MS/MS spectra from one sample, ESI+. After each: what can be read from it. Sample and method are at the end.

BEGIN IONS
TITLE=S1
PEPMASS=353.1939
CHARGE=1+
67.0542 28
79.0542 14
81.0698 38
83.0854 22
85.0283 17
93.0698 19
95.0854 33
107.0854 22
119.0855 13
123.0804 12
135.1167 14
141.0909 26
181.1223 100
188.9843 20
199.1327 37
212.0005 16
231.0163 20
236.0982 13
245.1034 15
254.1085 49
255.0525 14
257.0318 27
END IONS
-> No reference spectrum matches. Formula: undetermined. Low-mass fragments fit 141.0909 C8H13O2+, 135.1167 C10H15+, 123.0804 C8H11O+, 119.0855 C9H11+, 107.0854 C8H11+, 95.0854 C7H11+, 93.0698 C7H9+, 85.0283 C4H5O2+, 83.0854 C6H11+, 81.0698 C6H9+, 79.0542 C6H7+, 67.0542 C5H7+. RT = 5.3 min

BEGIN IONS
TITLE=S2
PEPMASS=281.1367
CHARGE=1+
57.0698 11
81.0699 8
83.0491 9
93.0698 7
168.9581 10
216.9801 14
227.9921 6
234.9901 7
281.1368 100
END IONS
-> Composition C13H22NaO5+; not identified further. Another ion of the same compound would help confirm this. RT = 5.4 min

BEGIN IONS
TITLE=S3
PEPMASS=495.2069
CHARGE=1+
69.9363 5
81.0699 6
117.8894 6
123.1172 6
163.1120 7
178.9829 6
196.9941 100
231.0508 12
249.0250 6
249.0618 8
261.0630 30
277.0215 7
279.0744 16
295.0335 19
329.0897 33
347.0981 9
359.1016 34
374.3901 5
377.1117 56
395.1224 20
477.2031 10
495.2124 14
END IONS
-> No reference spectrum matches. Formula: undetermined. Low-mass fragments fit 163.1120 C11H15O+, 123.1172 C9H15+, 81.0699 C6H9+. RT = 5.3 min

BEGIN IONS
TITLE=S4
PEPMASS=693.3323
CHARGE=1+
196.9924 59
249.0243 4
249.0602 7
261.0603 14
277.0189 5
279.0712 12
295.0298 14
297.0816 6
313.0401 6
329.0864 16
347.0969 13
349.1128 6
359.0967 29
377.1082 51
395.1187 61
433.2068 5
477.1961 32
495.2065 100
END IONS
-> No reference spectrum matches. Formula candidates: C32H53O16+ 0.36. RT = 5.5 min

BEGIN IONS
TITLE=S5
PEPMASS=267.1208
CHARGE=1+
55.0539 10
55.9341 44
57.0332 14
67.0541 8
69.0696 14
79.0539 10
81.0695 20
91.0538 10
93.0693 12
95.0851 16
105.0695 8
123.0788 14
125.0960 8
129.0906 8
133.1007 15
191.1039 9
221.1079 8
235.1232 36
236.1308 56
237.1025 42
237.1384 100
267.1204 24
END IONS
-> Best ion formula, uncertain: C12H20NaO5+. The call may need more than this one scan. Much of the strong signal is not assigned to this ion. RT = 5.4 min

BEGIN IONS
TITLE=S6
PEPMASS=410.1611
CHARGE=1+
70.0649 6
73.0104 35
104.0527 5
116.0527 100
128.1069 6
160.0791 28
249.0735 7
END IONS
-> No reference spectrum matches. Formula: undetermined. Low-mass fragments fit 128.1069 C7H14NO+, 70.0649 C4H8N+. RT = 5.0 min

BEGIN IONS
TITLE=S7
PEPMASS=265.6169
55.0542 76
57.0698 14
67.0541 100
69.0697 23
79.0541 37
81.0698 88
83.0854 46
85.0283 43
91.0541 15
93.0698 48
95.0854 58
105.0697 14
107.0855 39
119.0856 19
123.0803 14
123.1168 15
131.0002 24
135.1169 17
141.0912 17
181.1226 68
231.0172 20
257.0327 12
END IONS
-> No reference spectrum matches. Formula: undetermined. Low-mass fragments fit 57.0698 C4H9+, 55.0542 C4H7+. RT = 5.3 min

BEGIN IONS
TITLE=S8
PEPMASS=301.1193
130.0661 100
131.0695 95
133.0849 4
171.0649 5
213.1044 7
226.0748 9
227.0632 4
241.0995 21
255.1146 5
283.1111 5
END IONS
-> Likely formula C16H16N2O4 ([M+H]+, ion C16H17N2O4+). RT = 5.5 min

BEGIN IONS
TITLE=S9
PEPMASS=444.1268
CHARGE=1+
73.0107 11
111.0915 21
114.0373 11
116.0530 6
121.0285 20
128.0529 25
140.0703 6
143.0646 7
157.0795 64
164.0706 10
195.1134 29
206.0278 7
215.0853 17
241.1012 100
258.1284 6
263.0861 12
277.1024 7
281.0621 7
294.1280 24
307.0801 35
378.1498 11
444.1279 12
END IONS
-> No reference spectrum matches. Formula candidates: C21H23ClN5O2S+ 0.10. Low-mass fragments fit 140.0703 C7H10NO2+, 111.0915 C6H11N2+. RT = 5.4 min

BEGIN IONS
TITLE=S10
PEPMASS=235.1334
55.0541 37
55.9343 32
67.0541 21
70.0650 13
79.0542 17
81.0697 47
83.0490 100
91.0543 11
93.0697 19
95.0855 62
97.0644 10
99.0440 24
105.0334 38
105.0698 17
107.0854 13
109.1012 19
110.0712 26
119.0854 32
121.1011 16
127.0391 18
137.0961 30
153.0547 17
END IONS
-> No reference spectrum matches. Formula: undetermined. Low-mass fragments fit 153.0547 C8H9O3+, 137.0961 C9H13O+, 127.0391 C6H7O3+, 121.1011 C9H13+, 119.0854 C9H11+, 109.1012 C8H13+, 107.0854 C8H11+, 105.0698 C8H9+, 99.0440 C5H7O2+, 97.0644 C6H9O+, 95.0855 C7H11+, 93.0697 C7H9+, 91.0543 C7H7+, 83.0490 C5H7O+, 81.0697 C6H9+, 79.0542 C6H7+, 70.0650 C4H8N+, 67.0541 C5H7+, 55.0541 C4H7+. RT = 5.1 min

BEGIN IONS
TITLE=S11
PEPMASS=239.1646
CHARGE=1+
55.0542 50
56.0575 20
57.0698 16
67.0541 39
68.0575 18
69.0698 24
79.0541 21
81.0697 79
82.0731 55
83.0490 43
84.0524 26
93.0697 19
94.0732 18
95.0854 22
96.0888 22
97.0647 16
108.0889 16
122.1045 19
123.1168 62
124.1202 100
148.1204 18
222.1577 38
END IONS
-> Composition C14H23O3+; not identified further. (p = 0.95). RT = 5.2 min.
Candidates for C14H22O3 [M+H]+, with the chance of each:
  8% Appenolide C, CCC(O)CCCCC=CC1=C(C)C(=O)OC1
  8% rumphellolide I, CC1(C)CC2C3CCC(O)C(C)(O3)C(=O)CC21
  5% geranyl acetoacetate, CC(=O)CC(=O)OCC=C(C)CCC=C(C)C
  79% other
Peaks:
  55.0542 C4H7+
  57.0698 C4H9+
  67.0541 C5H7+
  69.0698 C5H9+
  79.0541 C6H7+
  81.0697 C6H9+
  83.0490 C5H7O+
  93.0697 C7H9+
  95.0854 C7H11+
  97.0647 C6H9O+
  123.1168 C9H15+

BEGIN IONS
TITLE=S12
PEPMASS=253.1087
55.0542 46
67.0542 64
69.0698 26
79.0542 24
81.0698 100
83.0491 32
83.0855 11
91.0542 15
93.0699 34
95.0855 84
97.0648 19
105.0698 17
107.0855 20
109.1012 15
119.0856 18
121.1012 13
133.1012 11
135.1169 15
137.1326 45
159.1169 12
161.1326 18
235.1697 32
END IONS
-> Best ion formula, uncertain: C13H17O5+. The call may need more than this one scan. (p = 0.57). RT = 5.5 min.
Peaks:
  55.0542 C4H7+
  67.0542 C5H7+
  69.0698 C5H9+
  79.0542 C6H7+
  81.0698 C6H9+
  83.0491 C5H7O+
  83.0855 C6H11+
  91.0542 C7H7+
  93.0699 C7H9+
  95.0855 C7H11+
  97.0648 C6H9O+
  105.0698 C8H9+
  107.0855 C8H11+
  109.1012 C8H13+
  119.0856 C9H11+
  121.1012 C9H13+
  133.1012 C10H13+
  135.1169 C10H15+
  137.1326 C10H17+

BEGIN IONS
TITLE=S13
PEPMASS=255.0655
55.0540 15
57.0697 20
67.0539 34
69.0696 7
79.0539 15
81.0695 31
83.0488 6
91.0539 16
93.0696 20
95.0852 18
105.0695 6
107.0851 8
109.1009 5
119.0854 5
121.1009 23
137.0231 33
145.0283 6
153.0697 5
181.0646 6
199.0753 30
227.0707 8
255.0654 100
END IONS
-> Composition C15H11O4+; not identified further. RT = 5.5 min

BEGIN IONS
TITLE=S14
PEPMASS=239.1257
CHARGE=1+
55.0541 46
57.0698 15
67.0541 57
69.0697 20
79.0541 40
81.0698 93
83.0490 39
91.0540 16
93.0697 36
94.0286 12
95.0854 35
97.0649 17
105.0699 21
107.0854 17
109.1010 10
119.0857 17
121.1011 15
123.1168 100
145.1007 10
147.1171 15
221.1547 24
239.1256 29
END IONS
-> Best ion formula, uncertain: C11H20NaO4+. The call may need more than this one scan. (p = 0.74). RT = 5.6 min.
Peaks:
  55.0541 C4H7+
  57.0698 C4H9+
  67.0541 C5H7+
  69.0697 C5H9+
  79.0541 C6H7+
  81.0698 C6H9+
  83.0490 C5H7O+
  91.0540 C7H7+
  93.0697 C7H9+
  95.0854 C7H11+
  97.0649 C6H9O+
  105.0699 C8H9+
  107.0854 C8H11+
  109.1010 C8H13+
  119.0857 C9H11+
  121.1011 C9H13+
  123.1168 C9H15+
  145.1007 C11H13+ loss of H7NaO4
  147.1171 C11H15+ loss of H5NaO4
  239.1256 C11H20NaO4+ (precursor)

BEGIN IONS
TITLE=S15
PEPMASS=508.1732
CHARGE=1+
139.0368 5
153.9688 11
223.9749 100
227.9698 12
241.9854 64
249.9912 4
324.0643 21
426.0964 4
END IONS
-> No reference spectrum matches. Formula candidates: C21H31N3NaO8S+ 0.09. RT = 5.6 min

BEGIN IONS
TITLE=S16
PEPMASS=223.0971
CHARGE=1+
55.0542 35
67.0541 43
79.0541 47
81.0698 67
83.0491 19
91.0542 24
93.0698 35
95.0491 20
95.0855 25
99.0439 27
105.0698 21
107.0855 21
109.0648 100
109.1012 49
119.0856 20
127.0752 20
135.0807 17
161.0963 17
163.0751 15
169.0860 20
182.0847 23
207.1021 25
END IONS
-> Likely formula C12H14O4 ([M+H]+, ion C12H15O4+). (p = 0.72). RT = 5.3 min.
Peaks:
  55.0542 C4H7+
  67.0541 C5H7+
  79.0541 C6H7+
  81.0698 C6H9+
  83.0491 C5H7O+
  91.0542 C7H7+
  93.0698 C7H9+
  95.0491 C6H7O+
  95.0855 C7H11+
  99.0439 C5H7O2+
  105.0698 C8H9+
  107.0855 C8H11+
  109.0648 C7H9O+
  109.1012 C8H13+
  119.0856 C9H11+
  127.0752 C7H11O2+ loss of C5H4O2
  135.0807 C9H11O+ loss of C3H4O3
  161.0963 C11H13O+ loss of CH2O3
  163.0751 C10H11O2+ loss of C2H4O2
  169.0860 C9H13O3+ loss of C3H2O

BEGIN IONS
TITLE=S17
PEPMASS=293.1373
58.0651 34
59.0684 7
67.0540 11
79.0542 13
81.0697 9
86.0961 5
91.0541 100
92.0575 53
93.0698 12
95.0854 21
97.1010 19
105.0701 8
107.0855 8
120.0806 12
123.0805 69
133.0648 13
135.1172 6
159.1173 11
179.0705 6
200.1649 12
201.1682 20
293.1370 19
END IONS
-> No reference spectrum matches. Formula: undetermined. Low-mass fragments fit 159.1173 C12H15+, 135.1172 C10H15+, 123.0805 C8H11O+, 120.0806 C8H10N+, 107.0855 C8H11+, 105.0701 C8H9+, 97.1010 C7H13+, 95.0854 C7H11+, 93.0698 C7H9+, 91.0541 C7H7+, 86.0961 C5H12N+, 81.0697 C6H9+, 79.0542 C6H7+, 67.0540 C5H7+, 58.0651 C3H8N+. Often a marker: 91.0541 (benzyl or tropylium); isomers are possible. RT = 5.2 min

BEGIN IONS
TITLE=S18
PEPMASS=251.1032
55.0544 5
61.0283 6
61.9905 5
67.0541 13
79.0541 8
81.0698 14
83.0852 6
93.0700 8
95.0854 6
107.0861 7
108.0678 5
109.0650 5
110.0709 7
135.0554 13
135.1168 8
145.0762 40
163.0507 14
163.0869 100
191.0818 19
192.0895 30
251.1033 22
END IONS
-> Likely formula C12H14N2O4 ([M+H]+, ion C12H15N2O4+). (p = 0.81). RT = 5.5 min.
Peaks:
  55.0544 C4H7+
  61.0283 C2H5O2+
  67.0541 C5H7+
  79.0541 C6H7+
  81.0698 C6H9+
  83.0852 C6H11+
  93.0700 C7H9+
  95.0854 C7H11+
  107.0861 C8H11+
  109.0650 C7H9O+
  135.0554 C7H7N2O+
  135.1168 C10H15+
  145.0762 C9H9N2+
  163.0507 C8H7N2O2+ loss of C4H8O2
  163.0869 C9H11N2O+ loss of C3H4O3
  191.0818 C10H11N2O2+ loss of C2H4O2
  192.0895 C10H12N2O2+•
  251.1033 C12H15N2O4+ (precursor)

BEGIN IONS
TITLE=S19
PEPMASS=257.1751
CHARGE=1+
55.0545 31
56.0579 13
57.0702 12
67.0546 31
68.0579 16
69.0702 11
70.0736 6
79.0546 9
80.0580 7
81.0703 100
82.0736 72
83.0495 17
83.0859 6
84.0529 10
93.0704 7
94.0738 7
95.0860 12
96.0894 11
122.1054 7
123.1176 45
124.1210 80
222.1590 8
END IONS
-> Likely formula C14H24O4 ([M+H]+, ion C14H25O4+). (p = 0.80). RT = 5.2 min.
Peaks:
  55.0545 C4H7+
  57.0702 C4H9+
  67.0546 C5H7+
  69.0702 C5H9+
  79.0546 C6H7+
  81.0703 C6H9+
  83.0495 C5H7O+
  83.0859 C6H11+
  93.0704 C7H9+
  95.0860 C7H11+
  123.1176 C9H15+

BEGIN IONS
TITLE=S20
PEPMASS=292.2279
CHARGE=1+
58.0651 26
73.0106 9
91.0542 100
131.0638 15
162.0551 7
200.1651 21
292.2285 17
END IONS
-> Likely formula C18H30NO2 ([M]+, ion C18H30NO2+). Class: Benzene and substituted derivatives. (p = 0.90). RT = 5.2 min.
Candidates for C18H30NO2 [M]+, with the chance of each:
  13% C[N+](C)(CCCCCCCCC(=O)O)Cc1ccccc1 (in silico)
  87% other
Peaks:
  58.0651 C3H8N+
  91.0542 C7H7+
  200.1651 C11H22NO2+ loss of C7H8
  292.2285 C18H30NO2+ (precursor)

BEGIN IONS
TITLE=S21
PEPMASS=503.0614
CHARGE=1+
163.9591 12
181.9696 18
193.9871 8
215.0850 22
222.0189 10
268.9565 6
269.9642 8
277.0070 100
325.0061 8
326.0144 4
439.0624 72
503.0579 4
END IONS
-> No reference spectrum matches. Formula candidates: C18H19N2O13S+ 0.09. RT = 5.2 min

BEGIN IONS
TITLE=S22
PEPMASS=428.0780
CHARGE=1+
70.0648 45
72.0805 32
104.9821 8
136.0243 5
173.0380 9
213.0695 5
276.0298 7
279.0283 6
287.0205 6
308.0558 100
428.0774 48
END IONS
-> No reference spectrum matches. Formula candidates: C24H14NO7+ 0.52; C19H17F3NO5S+ 0.08. Under C24H14NO7+: assigned ions: 308.0558 C17H10NO5+, 213.0695 C17H9+, 104.9821 C2HO5+. RT = 5.3 min

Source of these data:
Source: Streptomyces coelicolor
MS platform: Orbitrap ID-X
Extract: ethyl acetate
Method: Orbitrap ID-X LC-MS/MS
Study: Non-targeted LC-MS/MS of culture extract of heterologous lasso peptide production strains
